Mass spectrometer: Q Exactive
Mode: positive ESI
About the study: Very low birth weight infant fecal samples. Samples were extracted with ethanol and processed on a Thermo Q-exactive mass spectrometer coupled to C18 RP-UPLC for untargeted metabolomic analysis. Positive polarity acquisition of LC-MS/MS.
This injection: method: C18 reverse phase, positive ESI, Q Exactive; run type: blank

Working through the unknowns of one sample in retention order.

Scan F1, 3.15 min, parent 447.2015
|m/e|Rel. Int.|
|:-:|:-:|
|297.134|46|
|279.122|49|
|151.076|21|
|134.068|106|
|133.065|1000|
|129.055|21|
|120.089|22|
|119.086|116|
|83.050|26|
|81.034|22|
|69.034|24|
C24H31O8+; most likely C24H30O8 as [M+H]+. No structure assigned. Class: Benzene and substituted derivatives. Confidence 0.89.
Annotated peaks: 297.134 C15H21O6+; 279.122 C15H19O5+; 133.065 C9H9O+; 119.086 C9H11+

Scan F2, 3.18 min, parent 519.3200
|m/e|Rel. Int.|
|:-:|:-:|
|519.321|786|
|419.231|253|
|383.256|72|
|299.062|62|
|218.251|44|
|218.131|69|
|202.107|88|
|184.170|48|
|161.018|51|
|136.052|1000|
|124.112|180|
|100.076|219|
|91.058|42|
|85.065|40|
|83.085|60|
Low-mass fragments fit 124.112 C8H14N+, 83.085 C6H11+. Candidate ion formulas, none certain: C25H48N2O7P+ (86% of fragment height).

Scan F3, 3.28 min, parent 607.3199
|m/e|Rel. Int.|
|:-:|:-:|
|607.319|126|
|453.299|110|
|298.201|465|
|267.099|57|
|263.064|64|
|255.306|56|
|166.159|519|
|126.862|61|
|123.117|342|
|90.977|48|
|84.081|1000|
Low-mass fragments fit 166.159 C11H20N+, 123.117 C9H15+, 84.081 C5H10N+. Possible markers: 84.081 (lysine or pipecolate immonium).

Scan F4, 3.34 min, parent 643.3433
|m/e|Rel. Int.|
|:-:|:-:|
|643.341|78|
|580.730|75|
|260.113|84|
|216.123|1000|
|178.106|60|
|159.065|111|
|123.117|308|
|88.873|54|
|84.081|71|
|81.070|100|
Low-mass fragments fit 123.117 C9H15+, 84.081 C5H10N+, 81.070 C6H9+.

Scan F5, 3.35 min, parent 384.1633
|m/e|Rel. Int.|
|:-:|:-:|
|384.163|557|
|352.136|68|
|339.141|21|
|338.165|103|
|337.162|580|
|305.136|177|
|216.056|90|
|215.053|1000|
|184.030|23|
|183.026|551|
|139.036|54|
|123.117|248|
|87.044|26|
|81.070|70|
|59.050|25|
C16H27NNaO8+; most likely C16H27NO8 as [M+Na]+. No structure assigned. Confidence 0.73.
Annotated peaks: 384.163 precursor; 352.136 C15H23NNaO7+ (loss of CH4O); 305.136 C15H22NaO5+ (loss of CH5NO3); 215.053 C7H12NaO6+; 183.026 C6H8NaO5+; 139.036 C5H8NaO3+; 123.117 C9H15+; 81.070 C6H9+

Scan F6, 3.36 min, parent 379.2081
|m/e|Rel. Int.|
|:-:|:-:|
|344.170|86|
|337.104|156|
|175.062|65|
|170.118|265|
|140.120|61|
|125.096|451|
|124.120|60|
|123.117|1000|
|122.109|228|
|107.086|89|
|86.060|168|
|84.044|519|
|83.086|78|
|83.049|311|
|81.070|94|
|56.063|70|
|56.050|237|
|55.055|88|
Ion formula probably C16H31N2O8+. Confidence 0.61.
Annotated peaks: 344.170 C16H26NO7+ (loss of H2O + NH3); 175.062 C7H11O5+; 170.118 C9H16NO2+; 125.096 C8H13O+; 123.117 C9H15+; 107.086 C8H11+; 86.060 C4H8NO+; 84.044 C4H6NO+; 83.086 C6H11+; 83.049 C5H7O+; 81.070 C6H9+; 56.050 C3H6N+; 55.055 C4H7+

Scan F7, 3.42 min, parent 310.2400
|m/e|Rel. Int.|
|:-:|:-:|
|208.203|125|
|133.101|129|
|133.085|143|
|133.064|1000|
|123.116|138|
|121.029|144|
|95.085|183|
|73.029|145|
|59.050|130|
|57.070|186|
Low-mass fragments fit 95.085 C7H11+, 73.029 C3H5O2+, 59.050 C3H7O+, 57.070 C4H9+. Candidate ion formulas, none certain: C18H32NO3+ (92% of fragment height).

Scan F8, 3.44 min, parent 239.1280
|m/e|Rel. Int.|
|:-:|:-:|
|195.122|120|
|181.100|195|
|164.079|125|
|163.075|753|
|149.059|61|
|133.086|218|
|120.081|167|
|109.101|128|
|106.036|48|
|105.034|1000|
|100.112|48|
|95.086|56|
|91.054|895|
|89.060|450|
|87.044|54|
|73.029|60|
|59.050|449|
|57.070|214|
Candidate ion formulas, none certain: C13H19O4+ (75% of fragment height). If right, neutral C13H18O4, [M+H]+. If C13H19O4+: fragment formulas: 163.075 C10H11O2+, 149.059 C9H9O2+, 133.086 C6H13O3+, 109.101 C8H13+, 105.034 C7H5O+, 95.086 C7H11+, 91.054 C7H7+, 89.060 C4H9O2+, 87.044 C4H7O2+, 73.029 C3H5O2+, 59.050 C3H7O+, 57.070 C4H9+.

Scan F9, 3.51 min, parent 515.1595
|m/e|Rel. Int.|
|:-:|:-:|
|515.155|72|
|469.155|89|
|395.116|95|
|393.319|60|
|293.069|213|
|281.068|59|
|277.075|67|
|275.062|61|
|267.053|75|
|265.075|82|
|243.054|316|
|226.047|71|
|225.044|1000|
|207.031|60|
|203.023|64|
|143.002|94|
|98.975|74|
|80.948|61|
Likely metal adduct ion. Confidence 0.52.

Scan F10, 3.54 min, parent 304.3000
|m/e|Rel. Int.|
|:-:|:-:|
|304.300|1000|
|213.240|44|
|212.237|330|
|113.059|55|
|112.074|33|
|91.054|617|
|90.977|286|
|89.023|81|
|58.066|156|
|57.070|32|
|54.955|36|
Tentatively Benzododecinium, CCCCCCCCCCCC[N+](C)(C)Cc1ccccc1 or a related isomer (C21H38N, [M]+). Confidence 0.52.
Candidates for C21H38N [M]+, with the chance of each: Benzododecinium, CCCCCCCCCCCC[N+](C)(C)Cc1ccccc1 52%; other 48%
Annotated peaks: 304.300 precursor; 212.237 C14H30N+ (loss of C7H8); 91.054 C7H7+; 58.066 C3H8N+; 57.070 C4H9+

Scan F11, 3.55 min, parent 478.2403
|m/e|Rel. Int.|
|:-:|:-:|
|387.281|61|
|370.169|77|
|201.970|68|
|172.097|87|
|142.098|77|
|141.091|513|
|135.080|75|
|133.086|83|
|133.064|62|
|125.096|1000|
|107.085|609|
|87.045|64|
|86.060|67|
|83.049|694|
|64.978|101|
Low-mass fragments fit 107.085 C8H11+, 87.045 C4H7O2+, 86.060 C4H8NO+. Candidate ion formulas, none certain: C20H36N3O10+ (91% of fragment height).

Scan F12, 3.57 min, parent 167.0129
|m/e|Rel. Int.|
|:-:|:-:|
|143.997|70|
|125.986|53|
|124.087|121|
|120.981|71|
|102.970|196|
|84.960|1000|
Likely calcium adduct ion: CaC5H7N2O2+. Confidence 0.89.

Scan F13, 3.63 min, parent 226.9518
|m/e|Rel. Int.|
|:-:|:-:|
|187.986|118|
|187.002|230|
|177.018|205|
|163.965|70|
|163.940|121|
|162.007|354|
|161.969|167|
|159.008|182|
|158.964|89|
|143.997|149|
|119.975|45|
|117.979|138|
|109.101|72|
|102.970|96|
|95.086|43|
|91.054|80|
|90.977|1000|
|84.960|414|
Likely salt cluster ion: C3HO4F3Na3+. Confidence 0.94.

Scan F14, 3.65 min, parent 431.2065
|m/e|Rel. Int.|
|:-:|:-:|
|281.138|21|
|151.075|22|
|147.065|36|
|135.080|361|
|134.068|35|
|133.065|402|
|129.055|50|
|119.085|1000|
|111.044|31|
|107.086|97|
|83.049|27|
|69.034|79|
Ion formula probably C24H31O7+. Confidence 0.58.
Annotated peaks: 135.080 C9H11O+; 133.065 C9H9O+; 129.055 C6H9O3+; 119.085 C9H11+; 107.086 C8H11+; 69.034 C4H5O+

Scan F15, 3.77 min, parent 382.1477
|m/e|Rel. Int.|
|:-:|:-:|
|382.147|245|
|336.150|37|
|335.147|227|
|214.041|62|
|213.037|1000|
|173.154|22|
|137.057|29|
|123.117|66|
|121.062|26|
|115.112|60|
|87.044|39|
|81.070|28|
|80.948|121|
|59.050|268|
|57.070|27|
Low-mass fragments fit 123.117 C9H15+, 59.050 C3H7O+. Candidate ion formulas, none certain: C16H25NNaO8+ (77% of fragment height).

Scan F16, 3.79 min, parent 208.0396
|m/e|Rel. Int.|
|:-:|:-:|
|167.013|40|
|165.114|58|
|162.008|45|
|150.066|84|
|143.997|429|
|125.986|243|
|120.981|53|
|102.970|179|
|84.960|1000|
Likely calcium adduct ion: CaC7H10N3O2+. Confidence 0.80.

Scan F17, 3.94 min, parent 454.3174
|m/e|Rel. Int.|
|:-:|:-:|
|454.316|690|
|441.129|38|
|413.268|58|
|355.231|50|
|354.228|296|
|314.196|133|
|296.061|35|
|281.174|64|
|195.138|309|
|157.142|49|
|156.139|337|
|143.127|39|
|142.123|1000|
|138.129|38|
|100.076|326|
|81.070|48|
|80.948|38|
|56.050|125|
C25H44NO6+; most likely C25H43NO6 as [M+H]+. No structure assigned. Confidence 0.76.
Annotated peaks: 454.316 precursor; 354.228 C19H32NO5+; 314.196 C16H28NO5+; 281.174 C16H25O4+; 195.138 C12H19O2+; 156.139 C9H18NO+; 142.123 C8H16NO+; 100.076 C5H10NO+; 81.070 C6H9+; 56.050 C3H6N+

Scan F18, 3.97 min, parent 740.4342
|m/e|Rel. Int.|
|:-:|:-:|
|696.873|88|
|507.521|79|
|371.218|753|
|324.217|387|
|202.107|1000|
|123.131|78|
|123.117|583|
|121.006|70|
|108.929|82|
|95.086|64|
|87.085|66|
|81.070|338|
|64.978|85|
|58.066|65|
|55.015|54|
Low-mass fragments fit 123.117 C9H15+, 95.086 C7H11+, 81.070 C6H9+, 58.066 C3H8N+. Candidate ion formulas, none certain: C40H63NNaO10+ (74% of fragment height).

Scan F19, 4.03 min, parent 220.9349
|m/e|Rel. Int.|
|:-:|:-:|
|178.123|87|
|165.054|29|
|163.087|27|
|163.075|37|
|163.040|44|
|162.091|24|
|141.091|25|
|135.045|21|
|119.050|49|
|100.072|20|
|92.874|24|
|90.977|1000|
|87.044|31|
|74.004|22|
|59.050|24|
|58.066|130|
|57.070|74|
No annotation.

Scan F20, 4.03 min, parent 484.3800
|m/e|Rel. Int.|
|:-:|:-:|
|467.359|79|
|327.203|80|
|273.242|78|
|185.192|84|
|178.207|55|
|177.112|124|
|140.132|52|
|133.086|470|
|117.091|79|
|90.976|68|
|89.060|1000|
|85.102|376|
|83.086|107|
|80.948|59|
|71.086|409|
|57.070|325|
Tentatively CCCCCCCCCCOCCOCCOCCOCCOCCOCCOCCO or a related isomer (C24H50O8, [M+NH4]+). Class: Organooxygen compounds. Confidence 0.66.
Candidates for C24H50O8 [M+NH4]+, with the chance of each: CCCCCCCCCCOCCOCCOCCOCCOCCOCCOCCO 66%; other 34%
Annotated peaks: 467.359 C24H51O8+ (loss of NH3); 327.203 C14H31O8+; 177.112 C8H17O4+; 133.086 C6H13O3+; 117.091 C6H13O2+; 89.060 C4H9O2+; 85.102 C6H13+; 83.086 C6H11+; 71.086 C5H11+; 57.070 C4H9+

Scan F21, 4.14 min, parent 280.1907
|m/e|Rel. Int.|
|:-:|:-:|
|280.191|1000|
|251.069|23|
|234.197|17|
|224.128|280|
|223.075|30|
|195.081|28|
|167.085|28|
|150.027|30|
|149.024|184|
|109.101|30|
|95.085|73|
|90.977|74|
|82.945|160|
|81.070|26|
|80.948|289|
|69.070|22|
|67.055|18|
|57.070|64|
Ion formula probably C16H26NO3+. Confidence 0.51.
Annotated peaks: 280.191 precursor; 224.128 C12H18NO3+ (loss of C4H8); 167.085 C13H11+; 149.024 C8H5O3+; 109.101 C8H13+; 95.085 C7H11+; 81.070 C6H9+; 69.070 C5H9+; 67.055 C5H7+; 57.070 C4H9+

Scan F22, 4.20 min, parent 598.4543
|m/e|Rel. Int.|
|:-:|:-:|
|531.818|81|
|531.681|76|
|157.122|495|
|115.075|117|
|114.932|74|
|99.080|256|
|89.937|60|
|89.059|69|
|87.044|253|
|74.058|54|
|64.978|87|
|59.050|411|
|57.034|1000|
Ion formula probably C30H64NO10+. Confidence 0.58.
Candidates for C30H60O10 [M+NH4]+, with the chance of each: C=CCOCC(C)OCC(C)OCC(C)OCC(C)OCC(C)OCC(C)OCC(C)OCC(C)OCC(C)O (in silico) 11%; other 89%
Annotated peaks: 157.122 C9H17O2+; 115.075 C6H11O2+; 99.080 C6H11O+; 89.059 C4H9O2+; 87.044 C4H7O2+; 59.050 C3H7O+; 57.034 C3H5O+

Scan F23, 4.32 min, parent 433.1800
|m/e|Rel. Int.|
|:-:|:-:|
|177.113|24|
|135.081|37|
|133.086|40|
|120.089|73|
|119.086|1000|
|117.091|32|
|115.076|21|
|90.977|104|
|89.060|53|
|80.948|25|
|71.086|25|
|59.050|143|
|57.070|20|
Low-mass fragments fit 119.086 C9H11+, 89.060 C4H9O2+, 59.050 C3H7O+. Candidate ion formulas, none certain: C22H29N2O5S+ (76% of fragment height).

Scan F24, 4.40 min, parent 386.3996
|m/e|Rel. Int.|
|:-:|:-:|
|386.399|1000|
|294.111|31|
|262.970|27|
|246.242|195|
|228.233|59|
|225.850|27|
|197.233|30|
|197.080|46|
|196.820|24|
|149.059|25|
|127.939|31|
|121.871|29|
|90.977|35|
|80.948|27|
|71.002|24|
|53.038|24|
C24H52NO2+; most likely C24H51NO2 as [M+H]+. No structure assigned.

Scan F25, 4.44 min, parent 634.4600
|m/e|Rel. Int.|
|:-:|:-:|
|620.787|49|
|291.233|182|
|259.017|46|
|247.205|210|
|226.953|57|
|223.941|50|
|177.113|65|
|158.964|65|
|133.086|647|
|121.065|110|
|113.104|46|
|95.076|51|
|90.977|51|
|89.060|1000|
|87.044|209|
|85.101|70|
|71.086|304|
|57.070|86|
Low-mass fragments fit 89.060 C4H9O2+, 87.044 C4H7O2+, 85.101 C6H13+, 71.086 C5H11+, 57.070 C4H9+. Possible markers: 89.060 (polyethylene glycol unit).
